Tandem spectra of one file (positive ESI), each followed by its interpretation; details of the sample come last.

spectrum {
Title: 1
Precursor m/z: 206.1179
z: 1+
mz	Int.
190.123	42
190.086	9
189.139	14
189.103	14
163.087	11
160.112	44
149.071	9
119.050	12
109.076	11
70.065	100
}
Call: C12H16NO2+; most likely C12H15NO2 as [M+H]+. No structure assigned. RT 1.9 min.
Peaks:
70.065 C4H8N+
119.050 C8H7O+
160.112 C11H14N+
190.086 C11H12NO2+

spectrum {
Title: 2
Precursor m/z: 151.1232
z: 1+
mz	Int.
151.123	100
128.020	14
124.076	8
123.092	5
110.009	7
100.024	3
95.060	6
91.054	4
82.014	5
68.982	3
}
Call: Ion formula probably C9H15N2+. This scan alone may not settle the call. RT 1.9 min.

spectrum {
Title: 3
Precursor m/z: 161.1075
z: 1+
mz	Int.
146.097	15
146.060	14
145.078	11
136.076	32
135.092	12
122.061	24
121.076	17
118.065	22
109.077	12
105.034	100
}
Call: Ion formula probably C10H13N2+. This scan alone may not settle the call. Much of the strong signal is not assigned to this ion. RT 1.9 min.

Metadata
Organism: Homo sapiens
Mass spectrometer: Q Exactive
Treatment: hydrogen peroxide bleaching
Material: tooth crown (enamel and dentin)
Method: C18 LC-MS/MS positive mode DDA, Q Exactive
Project: phase 3 300 human teeth samples
